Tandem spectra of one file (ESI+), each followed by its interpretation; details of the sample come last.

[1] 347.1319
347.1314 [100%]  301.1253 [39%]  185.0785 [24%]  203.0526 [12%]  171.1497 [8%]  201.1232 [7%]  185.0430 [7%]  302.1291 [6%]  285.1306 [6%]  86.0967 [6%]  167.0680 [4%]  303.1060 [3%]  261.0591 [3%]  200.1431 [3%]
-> Precursor loses CH2O2 to 301.1253, C6H10O5 to 185.0785, C6H12O6 to 167.0680. By mass alone: 86.0967 C5H12N+. RT = 1.0 min

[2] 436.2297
85.0286 [100%][C4H5O2+]  145.0498 [69%][C6H9O4+]  352.1868 [58%][C17H26N3O5+]  382.1972 [38%][C18H28N3O6+]  127.0391 [37%][C6H7O3+]  144.0658 [31%][C6H10NO3+]  97.0286 [27%][C5H5O2+]  230.1389 [23%][C11H20NO4+]  164.1074 [22%][C10H14NO+]  161.0945 [18%][C9H11N3+•]  196.1333 [18%][C11H18NO2+]  86.0967 [17%][C5H12N+]  239.1026 [17%][C11H15N2O4+]  215.1031 [17%][C9H15N2O4+]
-> Ion C18H34N3O9+, likely [M+H]+ of C18H33N3O9; structure open. This scan alone may not settle the call. RT = 1.0 min

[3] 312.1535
312.1528 [100%][precursor]  132.0445 [25%][C8H6NO+]  282.1423 [16%][C11H21N3NaO4+]  136.0758 [13%][C8H10NO+]  104.0529 [12%]  213.1235 [9%][C10H17N2O3+]  225.1212 [6%][C9H18N2NaO3+]  197.1313 [5%]  116.0707 [5%][C5H10NO2+]  171.1516 [3%]  182.0839 [3%]  169.1362 [3%]  283.1494 [2%]  133.0492 [2%]
-> Best ion formula, uncertain: C12H23N3NaO5+. RT = 1.0 min

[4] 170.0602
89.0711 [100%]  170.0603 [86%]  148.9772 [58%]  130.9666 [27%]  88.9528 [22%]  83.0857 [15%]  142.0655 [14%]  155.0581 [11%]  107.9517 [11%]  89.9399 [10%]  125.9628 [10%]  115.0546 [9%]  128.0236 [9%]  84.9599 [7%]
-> Best ion formula, uncertain: C11H8NO+. This ion alone may not settle the call. Much of the strong signal is not assigned to this ion. RT = 1.0 min

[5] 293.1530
180.0690 [100%][C6H14NO3S+]  144.0658 [57%][C6H10NO3+]  88.0395 [55%][C3H6NO2+]  86.0966 [50%][C5H12N+]  276.1340 [41%]  120.0810 [40%][C8H10N+]  162.0763 [39%][C6H12NO4+]  229.1549 [37%][C11H21N2O3+]  104.0530 [34%][C4H10NS+]  293.1517 [32%][precursor]  166.0863 [28%][C9H12NO2+]  83.0606 [22%][C4H7N2+]  84.0445 [22%][C4H6NO+]  231.1129 [19%]
-> Ion C12H25N2O4S+, likely [M+H]+ of C12H24N2O4S; structure open. Class: Carboxylic acids and derivatives. This scan alone may not settle the call. RT = 1.1 min

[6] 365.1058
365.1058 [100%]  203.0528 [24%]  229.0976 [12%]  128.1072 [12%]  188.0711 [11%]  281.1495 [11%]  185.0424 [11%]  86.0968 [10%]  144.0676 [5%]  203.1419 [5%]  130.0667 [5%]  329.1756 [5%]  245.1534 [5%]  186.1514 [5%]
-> Probably not a sample metabolite as such: calcium adduct ion, CaC12H25N2O6S+. RT = 1.1 min

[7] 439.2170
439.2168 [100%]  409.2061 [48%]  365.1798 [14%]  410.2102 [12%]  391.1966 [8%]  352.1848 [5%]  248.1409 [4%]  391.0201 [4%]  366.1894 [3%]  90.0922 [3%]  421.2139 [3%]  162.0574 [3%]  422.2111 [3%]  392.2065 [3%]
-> Precursor loses CH2O to 409.2061. By mass alone: 90.0922 C4H12NO+. RT = 1.1 min

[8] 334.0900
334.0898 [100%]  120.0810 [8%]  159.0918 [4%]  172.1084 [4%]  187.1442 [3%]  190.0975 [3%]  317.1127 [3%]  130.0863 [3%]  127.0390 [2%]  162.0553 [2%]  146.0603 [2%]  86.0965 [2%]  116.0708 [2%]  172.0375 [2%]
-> Precursor loses C6H10O5 to 172.0375. By mass alone: 120.0810 C8H10N+, 116.0708 C5H10NO2+, 86.0965 C5H12N+. Possible markers: 120.0810 (phenylalanine immonium), 86.0965 (leucine or isoleucine immonium). RT = 1.1 min

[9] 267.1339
166.0865 [100%][C9H12NO2+]  120.0809 [64%][C8H10N+]  267.1346 [25%][precursor]  221.1289 [22%][C12H17N2O2+]  136.0776 [18%]  167.0903 [11%]  249.1236 [9%][C13H17N2O3+]  121.0856 [6%]  84.0454 [6%][C4H6NO+]  75.0644 [5%]  203.1210 [5%]  84.9607 [5%]  101.0721 [4%][C4H9N2O+]  227.0826 [4%]
-> [M+H]+ of C13H18N2O4; probably H-Thr-Phe-OH, CC(O)C(N)C(=O)NC(Cc1ccccc1)C(=O)O or a near isomer. Class: Carboxylic acids and derivatives. RT = 1.1 min.
Possible structures for C13H18N2O4 [M+H]+ (probability): 0.83 H-Thr-Phe-OH, CC(O)C(N)C(=O)NC(Cc1ccccc1)C(=O)O | 0.17 something else

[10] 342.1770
117.0911 [100%][C6H13O2+]  99.0805 [12%][C6H11O+]  163.0966 [10%][C7H15O4+]  85.0284 [9%][C4H5O2+]  164.0345 [8%][C8H6NO3+]  118.0944 [7%]  110.0716 [6%]  170.0928 [5%]
-> Ion C13H28NO9+, likely [M+NH4]+ of C13H24O9; structure open. This scan alone may not settle the call. RT = 1.1 min

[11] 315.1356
251.1368 [100%][C11H20N2NaO3+]  315.1351 [85%][precursor]  168.0508 [21%]  130.0864 [21%][C6H12NO2+]  252.1400 [14%]  116.0707 [13%][C5H10NO2+]  249.0647 [11%]  208.0975 [10%]  86.0974 [9%][C5H12N+]  109.0298 [7%]  224.1162 [7%]  200.1423 [6%]  229.1584 [6%]  251.1128 [5%]
-> Ion C12H24N2NaO4S+, likely [M+Na]+ of C12H24N2O4S; structure open. Class: Carboxylic acids and derivatives. This ion alone may not settle the call. RT = 1.1 min

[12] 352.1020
352.1008 [100%][precursor]  146.0602 [55%][C9H8NO+]  162.0552 [47%][C9H8NO2+]  174.0550 [17%][C10H8NO2+]  190.0499 [11%][C10H8NO3+]  192.0658 [11%][C10H10NO3+]  220.1189 [7%]  81.0339 [7%][C5H5O+]  208.0636 [6%]  127.0393 [6%][C6H7O3+]  109.0285 [6%][C6H5O2+]  185.0427 [6%]  163.0583 [5%]  318.1031 [5%]
-> Best ion formula, uncertain: C16H18NO8+. RT = 1.1 min

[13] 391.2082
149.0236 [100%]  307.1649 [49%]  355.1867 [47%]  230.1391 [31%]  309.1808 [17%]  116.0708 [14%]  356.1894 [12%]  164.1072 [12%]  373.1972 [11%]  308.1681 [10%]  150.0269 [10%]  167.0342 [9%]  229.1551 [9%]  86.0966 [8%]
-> Precursor loses H2O to 373.1972, 2 H2O to 355.1867. By mass alone: 116.0708 C5H10NO2+, 86.0966 C5H12N+. RT = 1.1 min

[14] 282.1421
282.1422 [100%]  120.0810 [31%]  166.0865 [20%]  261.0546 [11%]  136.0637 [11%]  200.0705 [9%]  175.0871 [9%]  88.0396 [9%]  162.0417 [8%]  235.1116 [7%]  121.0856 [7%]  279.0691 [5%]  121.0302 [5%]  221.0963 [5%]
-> By mass alone: 88.0396 C3H6NO2+. RT = 1.1 min

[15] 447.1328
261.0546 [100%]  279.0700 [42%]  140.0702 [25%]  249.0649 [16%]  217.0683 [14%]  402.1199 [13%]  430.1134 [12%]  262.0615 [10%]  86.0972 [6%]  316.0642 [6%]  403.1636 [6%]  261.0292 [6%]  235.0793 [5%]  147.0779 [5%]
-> By mass alone: 86.0972 C5H12N+. Tentative formulas, best first: C20H23N4O6S+ 0.12. RT = 1.1 min

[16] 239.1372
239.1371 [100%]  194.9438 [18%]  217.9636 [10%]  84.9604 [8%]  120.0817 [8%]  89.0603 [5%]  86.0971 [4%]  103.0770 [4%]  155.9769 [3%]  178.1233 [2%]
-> Ion formula C10H20N2NaO3+; adduct and structure open. This ion alone may not settle the call. RT = 1.1 min

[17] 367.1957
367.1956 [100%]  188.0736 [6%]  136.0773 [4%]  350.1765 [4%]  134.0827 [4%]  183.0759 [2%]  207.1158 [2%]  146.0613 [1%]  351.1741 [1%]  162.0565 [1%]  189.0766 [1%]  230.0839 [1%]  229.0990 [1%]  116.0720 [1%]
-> Best ion formula, uncertain: C15H28N4NaO5+. This ion alone may not settle the call. RT = 1.1 min

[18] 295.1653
86.0966 [100%][C5H12N+]  120.0809 [22%][C8H10N+]  166.0864 [18%][C9H12NO2+]  231.1130 [11%][C13H15N2O2+]  84.0446 [9%][C4H6NO+]  232.9285 [9%]  182.0812 [8%][C9H12NO3+]  277.1181 [8%]  87.0998 [6%]  250.9382 [5%]  134.0600 [5%][C8H8NO+]  136.0762 [4%][C8H10NO+]
-> Tentatively H-Leu-Tyr-OH, CC(C)CC(N)C(=O)NC(Cc1ccc(O)cc1)C(=O)O or a related isomer (C15H22N2O4, [M+H]+). Class: Carboxylic acids and derivatives. RT = 1.2 min.
Possible structures for C15H22N2O4 [M+H]+ (probability): 0.54 H-Leu-Tyr-OH, CC(C)CC(N)C(=O)NC(Cc1ccc(O)cc1)C(=O)O | 0.11 Ile-Tyr, CCC(C)C(N)C(=O)NC(Cc1ccc(O)cc1)C(=O)O | 0.35 something else

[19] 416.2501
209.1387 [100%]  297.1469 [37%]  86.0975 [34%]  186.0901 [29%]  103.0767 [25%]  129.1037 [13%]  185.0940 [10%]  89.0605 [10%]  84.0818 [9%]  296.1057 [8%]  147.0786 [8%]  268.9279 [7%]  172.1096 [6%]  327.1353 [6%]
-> By mass alone: 89.0605 C4H9O2+, 86.0975 C5H12N+, 84.0818 C5H10N+. Possible markers: 86.0975 (leucine or isoleucine immonium). RT = 1.2 min

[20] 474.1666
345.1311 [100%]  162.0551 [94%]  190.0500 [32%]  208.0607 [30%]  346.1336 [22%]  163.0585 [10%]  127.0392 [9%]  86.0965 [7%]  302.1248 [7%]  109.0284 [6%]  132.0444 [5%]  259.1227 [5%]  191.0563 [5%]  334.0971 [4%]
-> By mass alone: 86.0965 C5H12N+. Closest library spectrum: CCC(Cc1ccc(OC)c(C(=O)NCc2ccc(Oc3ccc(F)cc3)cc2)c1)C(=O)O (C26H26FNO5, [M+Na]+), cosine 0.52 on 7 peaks; too weak to name it. RT = 1.2 min

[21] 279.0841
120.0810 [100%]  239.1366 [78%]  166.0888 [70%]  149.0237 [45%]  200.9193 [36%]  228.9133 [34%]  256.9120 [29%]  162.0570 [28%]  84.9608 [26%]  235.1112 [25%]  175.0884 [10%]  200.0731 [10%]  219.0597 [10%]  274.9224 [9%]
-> By mass alone: 120.0810 C8H10N+. Possible markers: 120.0810 (phenylalanine immonium). RT = 1.2 min

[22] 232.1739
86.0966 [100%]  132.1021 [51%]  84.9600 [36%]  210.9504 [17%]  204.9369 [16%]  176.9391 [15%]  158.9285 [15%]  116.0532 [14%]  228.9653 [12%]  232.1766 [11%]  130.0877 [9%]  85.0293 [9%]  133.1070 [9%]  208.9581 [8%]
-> Best ion formula, uncertain: C11H23N2O3+. The selected precursor is its M+1 isotope peak. RT = 1.2 min

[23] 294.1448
120.0809 [100%][C8H10N+]  147.0766 [65%][C5H11N2O3+]  86.0966 [62%][C5H12N+]  166.0866 [29%][C9H12NO2+]  217.0976 [29%][C12H13N2O2+]  277.1182 [24%][C14H17N2O4+]  102.0551 [22%][C4H8NO2+]  231.1131 [20%][C13H15N2O2+]  84.0446 [19%][C4H6NO+]  136.0759 [12%][C8H10NO+]  182.0814 [11%][C9H12NO3+]  121.0845 [8%]  249.1233 [8%][C13H17N2O3+]  87.0556 [6%][C3H7N2O+]
-> [M+H]+ of C14H19N3O4; probably Phe-Gln, NC(=O)CCC(NC(=O)C(N)Cc1ccccc1)C(=O)O or a near isomer. Class: Carboxylic acids and derivatives. RT = 1.3 min

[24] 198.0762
140.0708 [100%][C7H10NO2+]  128.9509 [32%]  146.9615 [22%]  174.9852 [13%]  198.0764 [13%][precursor]  125.0027 [12%]  141.0744 [12%]  100.0758 [11%][C5H10NO+]  123.0441 [10%][C7H7O2+]  135.9455 [10%]  158.9615 [9%]  176.9833 [8%]  153.9564 [8%]  88.9687 [7%]
-> Ion C9H12NO4+, likely [M+H]+ of C9H11NO4; structure open. This scan alone may not settle the call. RT = 1.3 min.
Possible structures for C9H11NO4 [M+H]+ (probability): 0.15 2-hydroxy-N-(2-hydroxy-4-methoxyphenyl)acetamide, COc1ccc(NC(=O)CO)c(O)c1 | 0.85 something else

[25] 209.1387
103.0754 [100%][C5H11O2+]  89.0599 [68%][C4H9O2+]  133.0861 [21%][C6H13O3+]  192.1017 [13%]  84.9599 [12%]  149.0601 [11%]  209.1385 [9%][precursor]  104.0787 [7%]  151.0393 [7%]  147.1021 [5%][C7H15O3+]  167.0722 [4%]
-> [M+H]+ of C9H20O5; best candidate, uncertain: COCCOCCOCCOCCO. Class: Organooxygen compounds. RT = 1.3 min.
Possible structures for C9H20O5 [M+H]+ (probability): 0.67 COCCOCCOCCOCCO | 0.33 something else

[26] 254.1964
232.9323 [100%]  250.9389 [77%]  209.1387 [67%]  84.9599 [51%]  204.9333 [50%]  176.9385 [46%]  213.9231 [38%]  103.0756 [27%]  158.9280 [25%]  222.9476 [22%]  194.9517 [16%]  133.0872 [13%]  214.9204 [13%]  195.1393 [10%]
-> Best ion formula, uncertain: C11H28NO5+. This scan alone may not settle the call. Much of the strong signal is not assigned to this ion. RT = 1.3 min

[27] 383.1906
383.1906 [100%][precursor]  339.1646 [17%]  213.1237 [16%]  225.1246 [7%]  353.1797 [6%][C14H26N4NaO5+]  365.1793 [6%][C15H26N4NaO5+]  136.0776 [3%]  116.0720 [3%]  340.1715 [2%]  143.1192 [1%]  214.1296 [1%]  366.1890 [1%]  296.1616 [1%][C14H22N3O4+]  304.1288 [1%]
-> Ion C15H28N4NaO6+, likely [M+Na]+ of C15H28N4O6; structure open. This scan alone may not settle the call. RT = 1.3 min

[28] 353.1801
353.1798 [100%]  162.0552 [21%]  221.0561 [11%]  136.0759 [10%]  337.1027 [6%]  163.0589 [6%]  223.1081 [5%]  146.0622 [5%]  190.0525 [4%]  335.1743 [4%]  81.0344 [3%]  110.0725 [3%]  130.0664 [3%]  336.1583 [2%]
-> By mass alone: 81.0344 C5H5O+. RT = 1.3 min

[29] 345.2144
161.0923 [100%][C6H13N2O3+]  144.0657 [97%][C6H10NO3+]  86.0966 [76%][C5H12N+]  157.1339 [28%][C8H17N2O+]  84.0445 [17%][C4H6NO+]  199.1808 [15%][C11H23N2O+]  162.0978 [8%]  227.1788 [7%]  145.0706 [7%]  162.0784 [6%]  129.1037 [6%]  101.0721 [6%][C4H9N2O+]  185.1314 [6%]  165.0395 [6%][C6H5N4O2+]
-> Ion C15H29N4O5+, likely [M+H]+ of C15H28N4O5; structure open. Class: Polypeptides. RT = 1.3 min

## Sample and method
Source: Zea mays
Mass spectrometer: Q-Exactive
Preparation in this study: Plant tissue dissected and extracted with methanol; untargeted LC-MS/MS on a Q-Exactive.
Material: corn plant tissue
Extract: methanol
Treatment: untreated control
Title: Corn-Bacillus Interaction V
Keywords: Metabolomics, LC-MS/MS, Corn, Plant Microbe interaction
